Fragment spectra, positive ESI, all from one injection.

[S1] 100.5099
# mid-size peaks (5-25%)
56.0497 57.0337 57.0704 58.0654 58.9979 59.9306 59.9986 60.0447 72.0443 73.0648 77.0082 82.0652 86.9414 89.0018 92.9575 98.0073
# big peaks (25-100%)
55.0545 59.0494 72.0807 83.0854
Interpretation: No formula scored well. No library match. Retention 9.0 min.

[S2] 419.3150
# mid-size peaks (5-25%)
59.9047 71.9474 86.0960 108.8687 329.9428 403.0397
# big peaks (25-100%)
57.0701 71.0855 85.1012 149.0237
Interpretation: Likely formula C26H42O4 ([M+H]+, ion C26H43O4+). Likely class: Benzene and substituted derivatives. Retention 9.2 min.
Candidates for C26H42O4 [M+H]+, with the chance of each: Diisononyl phthalate, CC(C)CCCCCCOC(=O)c1ccccc1C(=O)OCCCCCCC(C)C (0.30) | Bis(3,5,5-trimethylhexyl) phthalate, CC(CCOC(=O)c1ccccc1C(=O)OCCC(C)CC(C)(C)C)CC(C)(C)C (0.05) | bis(2,4-dimethylheptyl) benzene-1,2-dicarboxylate, CCCC(C)CC(C)COC(=O)c1ccccc1C(=O)OCC(C)CC(C)CCC (0.03) | not listed (0.62)
Peak assignments: 57.0701 C4H9+ | 71.0855 C5H11+ | 85.1012 C6H13+ | 149.0237 C8H5O3+

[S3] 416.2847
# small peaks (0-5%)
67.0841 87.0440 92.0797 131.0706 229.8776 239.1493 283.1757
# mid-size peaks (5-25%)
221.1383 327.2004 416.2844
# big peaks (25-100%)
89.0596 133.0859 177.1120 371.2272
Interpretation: Likely formula C18H38O9 ([M+NH4]+, ion C18H42NO9+). Likely class: Organooxygen compounds. Retention 9.1 min.
Candidates for C18H38O9 [M+NH4]+, with the chance of each: 3,6,9,12,15,18,21,24-octaoxahexacosan-1-ol, CCOCCOCCOCCOCCOCCOCCOCCOCCO (0.41) | not listed (0.59)
Peak assignments: 89.0596 C4H9O2+ | 133.0859 C6H13O3+ | 177.1120 C8H17O4+ | 221.1383 C10H21O5+ | 283.1757 C12H27O7+ | 327.2004 C14H31O8+ (C4H11NO lost) | 371.2272 C16H35O9+ (C2H7N lost) | 416.2844 C18H42NO9+ precursor

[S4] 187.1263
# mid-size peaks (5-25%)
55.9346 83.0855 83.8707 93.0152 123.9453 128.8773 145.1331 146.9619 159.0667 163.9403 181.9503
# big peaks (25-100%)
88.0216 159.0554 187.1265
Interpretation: [M+H]+ of C9H18N2S; best candidate, uncertain: 3-cyclohexyl-1,1-dimethylthiourea, CN(C)C(=S)NC1CCCCC1. A better scan would help confirm this. Retention 9.1 min.
Candidates for C9H18N2S [M+H]+, with the chance of each: 3-cyclohexyl-1,1-dimethylthiourea, CN(C)C(=S)NC1CCCCC1 (0.53) | not listed (0.47)
Peak assignments: 83.0855 C6H11+ | 88.0216 C3H6NS+ (C6H13N lost) | 187.1265 C9H19N2S+ precursor

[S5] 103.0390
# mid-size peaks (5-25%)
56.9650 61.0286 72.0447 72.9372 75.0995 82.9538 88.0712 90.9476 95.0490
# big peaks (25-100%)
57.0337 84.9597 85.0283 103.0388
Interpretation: Likely formula C4H6O3 ([M+H]+, ion C4H7O3+). Retention 9.1 min.

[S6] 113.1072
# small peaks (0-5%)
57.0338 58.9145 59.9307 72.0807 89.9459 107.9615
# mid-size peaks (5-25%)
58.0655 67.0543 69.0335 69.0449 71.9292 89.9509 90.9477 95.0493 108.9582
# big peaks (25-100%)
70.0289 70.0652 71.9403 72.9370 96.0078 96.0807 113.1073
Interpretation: Tentative composition C6H13N2+. Retention 9.2 min.

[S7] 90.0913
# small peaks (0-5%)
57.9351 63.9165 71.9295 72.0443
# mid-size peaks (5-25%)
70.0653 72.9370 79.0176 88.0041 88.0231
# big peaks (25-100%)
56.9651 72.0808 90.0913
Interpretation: Ion formula C4H12NO+; adduct and structure open. Some main peaks are unassigned, so the spectrum may be mixed. Retention 9.0 min.

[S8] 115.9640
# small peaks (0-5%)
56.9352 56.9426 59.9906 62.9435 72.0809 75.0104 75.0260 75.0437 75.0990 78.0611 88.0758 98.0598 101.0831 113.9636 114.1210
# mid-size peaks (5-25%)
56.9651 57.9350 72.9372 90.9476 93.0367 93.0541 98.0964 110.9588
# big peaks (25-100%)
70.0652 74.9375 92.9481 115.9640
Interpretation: Reads as nickel adduct ion (NiC2H4NO+). A better scan would help confirm this. Retention 9.0 min.

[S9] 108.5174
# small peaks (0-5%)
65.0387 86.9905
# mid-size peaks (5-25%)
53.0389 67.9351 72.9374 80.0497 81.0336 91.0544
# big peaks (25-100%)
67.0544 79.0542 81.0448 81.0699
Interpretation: No formula scored well. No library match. Retention 9.0 min.

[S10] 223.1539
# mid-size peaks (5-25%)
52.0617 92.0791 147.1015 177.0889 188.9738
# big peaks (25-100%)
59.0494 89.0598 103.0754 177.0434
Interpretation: [M+H]+ of C10H22O5; a weak lead is Tetraglyme, COCCOCCOCCOCCOC or something close to it. Likely class: Organooxygen compounds. Retention 9.1 min.
Candidates for C10H22O5 [M+H]+, with the chance of each: Tetraglyme, COCCOCCOCCOCCOC (0.38) | CC(O)COC(C)COCCOCCO (in silico) (0.04) | not listed (0.58)
Peak assignments: 59.0494 C3H7O+ | 89.0598 C4H9O2+ | 103.0754 C5H11O2+ | 147.1015 C7H15O3+ (C3H8O2 lost)

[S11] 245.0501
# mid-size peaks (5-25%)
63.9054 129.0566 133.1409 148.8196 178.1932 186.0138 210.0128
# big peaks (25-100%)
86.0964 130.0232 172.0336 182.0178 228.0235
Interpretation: Tentative composition C10H12ClN2O3+. What was isolated is the M+2 isotope of that ion. Retention 9.1 min.

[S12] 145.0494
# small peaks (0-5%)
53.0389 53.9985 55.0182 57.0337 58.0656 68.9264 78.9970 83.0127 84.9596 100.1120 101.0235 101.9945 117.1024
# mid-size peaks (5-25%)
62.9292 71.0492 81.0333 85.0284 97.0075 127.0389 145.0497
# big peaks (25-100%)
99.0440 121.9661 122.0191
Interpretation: Ion formula C6H9O4+; adduct and structure open. Some main peaks are unassigned, so the spectrum may be mixed. Retention 9.1 min.

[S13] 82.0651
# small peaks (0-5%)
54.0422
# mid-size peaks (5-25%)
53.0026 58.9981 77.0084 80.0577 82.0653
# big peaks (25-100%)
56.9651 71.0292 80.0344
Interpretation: Ion formula C5H8N+; adduct and structure open. This ion alone may not settle the call. Some main peaks are unassigned, so the spectrum may be mixed. Retention 9.2 min.

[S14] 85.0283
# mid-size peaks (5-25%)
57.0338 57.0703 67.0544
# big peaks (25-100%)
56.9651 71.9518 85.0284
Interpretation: Likely formula C4H4O2 ([M+H]+, ion C4H5O2+). Retention 9.0 min.

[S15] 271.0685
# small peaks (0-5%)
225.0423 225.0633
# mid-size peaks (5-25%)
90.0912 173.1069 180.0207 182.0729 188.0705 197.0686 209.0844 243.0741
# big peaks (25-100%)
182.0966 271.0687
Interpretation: Ion formula C12H12N2NaO4+; adduct and structure open. This ion alone may not settle the call. Retention 9.1 min.

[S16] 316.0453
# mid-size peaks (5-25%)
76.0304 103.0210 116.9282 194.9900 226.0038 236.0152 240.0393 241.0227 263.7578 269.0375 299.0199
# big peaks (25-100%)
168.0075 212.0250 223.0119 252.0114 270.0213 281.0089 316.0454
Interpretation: Losses from the precursor: NH3 to 299.0199, H2O + NH3 to 281.0089. No formula scored well. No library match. Retention 9.2 min.

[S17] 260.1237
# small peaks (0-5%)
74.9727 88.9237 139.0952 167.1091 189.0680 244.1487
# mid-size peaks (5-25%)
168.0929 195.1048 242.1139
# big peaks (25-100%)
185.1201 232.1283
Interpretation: Losses from the precursor: H2O to 242.1139, CO to 232.1283. No formula scored well. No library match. Retention 9.1 min.

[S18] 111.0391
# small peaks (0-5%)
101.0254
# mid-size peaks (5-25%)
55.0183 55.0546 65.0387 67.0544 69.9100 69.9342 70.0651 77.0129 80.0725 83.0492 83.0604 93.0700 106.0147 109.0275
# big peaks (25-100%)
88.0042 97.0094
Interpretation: No formula scored well. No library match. Retention 9.0 min.

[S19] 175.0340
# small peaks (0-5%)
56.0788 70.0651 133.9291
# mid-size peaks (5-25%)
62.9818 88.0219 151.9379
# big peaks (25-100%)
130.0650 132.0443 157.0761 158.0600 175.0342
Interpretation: Likely inorganic or metal-containing ion. A better scan would help confirm this. Retention 9.1 min.

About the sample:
Organism or sample type: Homo sapiens
Preparation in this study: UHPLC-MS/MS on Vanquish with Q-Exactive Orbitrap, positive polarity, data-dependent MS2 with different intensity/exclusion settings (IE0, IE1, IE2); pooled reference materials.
This injection: method: LC-MS/MS positive, data-dependent MS2 setting IE1; material: serum
Title: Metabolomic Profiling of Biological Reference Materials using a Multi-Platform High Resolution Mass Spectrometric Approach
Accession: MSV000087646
